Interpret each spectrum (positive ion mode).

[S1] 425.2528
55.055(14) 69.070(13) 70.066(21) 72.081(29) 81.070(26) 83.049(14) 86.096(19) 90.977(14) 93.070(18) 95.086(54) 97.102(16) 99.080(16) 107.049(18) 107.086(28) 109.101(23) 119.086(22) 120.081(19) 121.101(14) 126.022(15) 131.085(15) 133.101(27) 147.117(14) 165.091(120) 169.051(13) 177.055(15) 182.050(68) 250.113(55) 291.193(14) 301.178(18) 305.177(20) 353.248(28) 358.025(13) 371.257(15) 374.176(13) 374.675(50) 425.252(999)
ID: Small ions: 107.086 C8H11+, 95.086 C7H11+, 72.081 C4H10N+. Eluted at 201 s.

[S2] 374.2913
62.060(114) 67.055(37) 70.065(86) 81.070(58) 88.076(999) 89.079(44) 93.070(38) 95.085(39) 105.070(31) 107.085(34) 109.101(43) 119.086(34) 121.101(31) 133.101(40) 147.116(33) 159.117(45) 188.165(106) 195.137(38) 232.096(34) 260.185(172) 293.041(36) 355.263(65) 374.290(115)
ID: C20H40NO5+; most likely C20H39NO5 as [M+H]+. No structure assigned. This scan alone may not settle the call. Confidence 0.73. Eluted at 202 s.

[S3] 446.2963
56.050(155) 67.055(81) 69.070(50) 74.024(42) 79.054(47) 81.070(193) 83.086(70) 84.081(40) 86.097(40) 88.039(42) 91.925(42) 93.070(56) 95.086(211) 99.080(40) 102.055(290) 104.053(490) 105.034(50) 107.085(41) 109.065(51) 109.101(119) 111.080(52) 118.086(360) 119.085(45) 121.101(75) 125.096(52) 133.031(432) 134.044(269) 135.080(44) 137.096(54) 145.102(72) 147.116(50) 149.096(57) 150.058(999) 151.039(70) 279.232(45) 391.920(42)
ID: C23H44NO5S+; most likely C23H43NO5S as [M+H]+. No structure assigned. Class: Carboxylic acids and derivatives. Confidence 0.89. Eluted at 202 s.

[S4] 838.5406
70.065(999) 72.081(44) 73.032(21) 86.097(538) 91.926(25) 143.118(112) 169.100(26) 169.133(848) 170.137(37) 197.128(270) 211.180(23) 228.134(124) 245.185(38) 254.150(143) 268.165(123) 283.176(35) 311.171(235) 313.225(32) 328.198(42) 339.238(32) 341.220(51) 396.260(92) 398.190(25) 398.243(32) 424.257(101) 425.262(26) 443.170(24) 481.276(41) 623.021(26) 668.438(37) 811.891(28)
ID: Small ions: 143.118 C7H15N2O+, 86.097 C5H12N+, 70.065 C4H8N+. Commonly read as 86.097 (leucine or isoleucine immonium), 70.065 (proline immonium), though other structures fit. Eluted at 202 s.

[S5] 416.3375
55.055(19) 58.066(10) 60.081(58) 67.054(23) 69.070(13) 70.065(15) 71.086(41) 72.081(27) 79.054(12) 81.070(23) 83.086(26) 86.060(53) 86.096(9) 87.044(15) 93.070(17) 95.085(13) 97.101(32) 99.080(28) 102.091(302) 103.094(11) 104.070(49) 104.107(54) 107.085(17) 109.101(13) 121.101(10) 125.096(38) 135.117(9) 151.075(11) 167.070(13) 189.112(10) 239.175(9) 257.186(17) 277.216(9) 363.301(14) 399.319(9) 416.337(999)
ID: Tentative composition C23H46NO5+. Confidence 0.85. Eluted at 204 s.

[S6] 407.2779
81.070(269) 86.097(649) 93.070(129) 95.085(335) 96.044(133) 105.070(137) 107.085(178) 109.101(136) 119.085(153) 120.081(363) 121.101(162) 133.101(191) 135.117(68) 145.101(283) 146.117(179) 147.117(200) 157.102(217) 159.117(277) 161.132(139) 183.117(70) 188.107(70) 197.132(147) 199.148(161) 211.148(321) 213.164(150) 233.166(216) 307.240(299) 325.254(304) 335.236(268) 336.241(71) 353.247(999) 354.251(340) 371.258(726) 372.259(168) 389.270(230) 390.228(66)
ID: Neutral losses: 2 H2O to 371.258, 3 H2O to 353.247. Small ions: 120.081 C8H10N+, 95.085 C7H11+, 86.097 C5H12N+. Commonly read as 120.081 (phenylalanine immonium), 86.097 (leucine or isoleucine immonium), though other structures fit. Eluted at 205 s.

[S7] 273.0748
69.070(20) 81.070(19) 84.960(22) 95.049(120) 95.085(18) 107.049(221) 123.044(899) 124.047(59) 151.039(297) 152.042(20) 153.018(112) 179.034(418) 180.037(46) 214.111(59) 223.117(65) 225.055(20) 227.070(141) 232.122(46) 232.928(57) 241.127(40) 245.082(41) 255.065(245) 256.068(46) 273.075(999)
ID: Neutral losses: H2O to 255.065, CH2O2 to 227.070. Tentatively BIDD:ER0071, O=C1c2c(O)cc(O)cc2OCC1c1ccc(O)cc1 (C15H12O5, [M+H]+). Class: Isoflavonoids. Confidence 0.52. Eluted at 205 s.
Possible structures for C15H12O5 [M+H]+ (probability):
- BIDD:ER0071, O=C1c2c(O)cc(O)cc2OCC1c1ccc(O)cc1 (52%)
- 6-Hydroxydihydrodaidzein, O=C1c2cc(O)c(O)cc2OCC1c1ccc(O)cc1 (18%)
- 8-Hydroxydihydrodaidzein, O=C1c2ccc(O)c(O)c2OCC1c1ccc(O)cc1 (5%)
- 7,8-dihydroxy-3-(4-hydroxyphenyl)-3,4-dihydrochromen-2-one, O=C1Oc2c(ccc(O)c2O)CC1c1ccc(O)cc1 (4%)
- none of these (21%)

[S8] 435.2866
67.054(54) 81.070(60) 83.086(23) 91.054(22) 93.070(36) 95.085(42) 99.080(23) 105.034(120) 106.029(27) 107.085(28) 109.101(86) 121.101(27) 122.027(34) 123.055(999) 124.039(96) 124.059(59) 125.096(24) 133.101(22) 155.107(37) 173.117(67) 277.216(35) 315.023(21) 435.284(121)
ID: Tentative composition C24H39N2O5+. This scan alone may not settle the call. Confidence 0.67. Eluted at 206 s.

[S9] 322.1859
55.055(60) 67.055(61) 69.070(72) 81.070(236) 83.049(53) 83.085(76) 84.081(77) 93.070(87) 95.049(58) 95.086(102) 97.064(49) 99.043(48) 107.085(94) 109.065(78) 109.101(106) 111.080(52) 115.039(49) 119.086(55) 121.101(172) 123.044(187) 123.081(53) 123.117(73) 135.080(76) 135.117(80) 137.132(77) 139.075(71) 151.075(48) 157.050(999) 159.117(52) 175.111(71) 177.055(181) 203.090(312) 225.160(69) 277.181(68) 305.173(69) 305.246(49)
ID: Tentative composition C14H28NO7+. Confidence 0.53. Eluted at 207 s.

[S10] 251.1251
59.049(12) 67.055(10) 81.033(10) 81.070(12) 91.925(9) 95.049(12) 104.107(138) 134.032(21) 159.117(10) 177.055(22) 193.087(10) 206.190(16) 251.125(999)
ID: Composition C12H20NaO4+; not identified further. This scan alone may not settle the call. Eluted at 208 s.

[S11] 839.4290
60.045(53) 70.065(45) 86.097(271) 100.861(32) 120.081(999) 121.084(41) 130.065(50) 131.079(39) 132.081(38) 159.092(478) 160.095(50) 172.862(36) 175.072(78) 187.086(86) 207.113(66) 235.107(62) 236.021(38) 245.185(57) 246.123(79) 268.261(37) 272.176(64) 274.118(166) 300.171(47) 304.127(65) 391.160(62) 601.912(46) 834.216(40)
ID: Small ions: 159.092 C10H11N2+, 120.081 C8H10N+, 86.097 C5H12N+. Commonly read as 159.092 (tryptophan immonium), 120.081 (phenylalanine immonium), 86.097 (leucine or isoleucine immonium), though other structures fit. Eluted at 208 s.

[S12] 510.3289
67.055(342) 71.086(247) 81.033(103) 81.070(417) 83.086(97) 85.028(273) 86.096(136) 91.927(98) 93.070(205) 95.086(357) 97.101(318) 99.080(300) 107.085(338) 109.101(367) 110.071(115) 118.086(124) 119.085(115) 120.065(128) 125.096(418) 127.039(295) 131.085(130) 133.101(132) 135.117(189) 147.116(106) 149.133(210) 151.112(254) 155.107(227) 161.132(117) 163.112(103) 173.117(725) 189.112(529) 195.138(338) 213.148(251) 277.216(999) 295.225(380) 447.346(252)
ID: C24H48NO10+; most likely C24H44O10 as [M+NH4]+. No structure assigned. Confidence 0.88. Eluted at 209 s.

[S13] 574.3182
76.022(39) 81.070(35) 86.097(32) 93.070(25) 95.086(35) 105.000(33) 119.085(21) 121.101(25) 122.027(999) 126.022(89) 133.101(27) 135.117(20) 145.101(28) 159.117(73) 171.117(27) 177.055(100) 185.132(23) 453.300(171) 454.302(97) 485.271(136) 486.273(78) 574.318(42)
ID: Tentative composition C28H48NO11+. The call may need more than this one scan. Much of the strong signal is not assigned to this ion. Eluted at 210 s.

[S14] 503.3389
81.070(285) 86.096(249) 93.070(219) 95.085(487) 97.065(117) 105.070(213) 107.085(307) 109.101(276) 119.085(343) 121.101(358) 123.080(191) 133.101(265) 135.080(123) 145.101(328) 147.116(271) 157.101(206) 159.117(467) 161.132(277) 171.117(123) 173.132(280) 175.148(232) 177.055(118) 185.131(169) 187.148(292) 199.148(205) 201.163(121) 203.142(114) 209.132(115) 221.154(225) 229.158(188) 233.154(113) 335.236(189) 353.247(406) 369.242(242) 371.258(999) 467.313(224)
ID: Small ions: 159.117 C12H15+, 121.101 C9H13+, 95.085 C7H11+. Eluted at 210 s.

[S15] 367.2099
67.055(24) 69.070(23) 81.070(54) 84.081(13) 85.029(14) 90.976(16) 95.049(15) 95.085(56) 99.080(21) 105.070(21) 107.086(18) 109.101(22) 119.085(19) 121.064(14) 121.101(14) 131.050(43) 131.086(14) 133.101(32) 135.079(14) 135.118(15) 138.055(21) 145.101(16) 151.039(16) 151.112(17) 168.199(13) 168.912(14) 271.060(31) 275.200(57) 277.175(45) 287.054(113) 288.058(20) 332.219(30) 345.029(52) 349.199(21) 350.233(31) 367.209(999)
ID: Neutral losses: H2O to 349.199. Small ions: 133.101 C10H13+, 95.085 C7H11+, 81.070 C6H9+. Eluted at 212 s.

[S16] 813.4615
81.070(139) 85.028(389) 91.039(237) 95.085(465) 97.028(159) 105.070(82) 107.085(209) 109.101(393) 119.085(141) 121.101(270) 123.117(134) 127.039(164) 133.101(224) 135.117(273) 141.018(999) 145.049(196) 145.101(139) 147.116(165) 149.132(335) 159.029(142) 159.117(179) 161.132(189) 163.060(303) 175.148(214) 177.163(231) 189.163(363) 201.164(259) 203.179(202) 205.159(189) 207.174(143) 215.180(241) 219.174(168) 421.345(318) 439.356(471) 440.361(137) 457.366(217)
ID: Tentatively Kudzusaponin SA1, CC1(C)CC2C3=CCC4C5(C)CCC(OC6OC(C(=O)O)C(O)C(O)C6OC6OC(CO)C(O)C(O)C6O)C(C)(CO)C5CCC4(C)C3(C)CCC2(C)C(O)C1O or a related isomer (C42H68O15, [M+H]+). Confidence 0.52. Eluted at 212 s.
Possible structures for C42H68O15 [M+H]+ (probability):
- Kudzusaponin SA1, CC1(C)CC2C3=CCC4C5(C)CCC(OC6OC(C(=O)O)C(O)C(O)C6OC6OC(CO)C(O)C(O)C6O)C(C)(CO)C5CCC4(C)C3(C)CCC2(C)C(O)C1O (9%)
- CC1(CO)CCC2(CO)C(O)CC3(C)C(=CCC4C5(C)CCC(OC6OC(C(=O)O)C(O)C(OC7OC(CO)C(O)C(O)C7O)C6O)C(C)(C)C5CCC43C)C2C1 (5%)
- none of these (86%)

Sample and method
Organism or sample type: Mus musculus
Mass spectrometer: Q Exactive
Study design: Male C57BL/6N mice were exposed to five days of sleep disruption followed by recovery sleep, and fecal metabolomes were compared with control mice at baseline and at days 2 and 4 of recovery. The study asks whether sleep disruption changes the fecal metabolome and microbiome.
Method: C18 UHPLC, Q Exactive, positive mode
Material: feces
Strain: C57BL/6N
Title: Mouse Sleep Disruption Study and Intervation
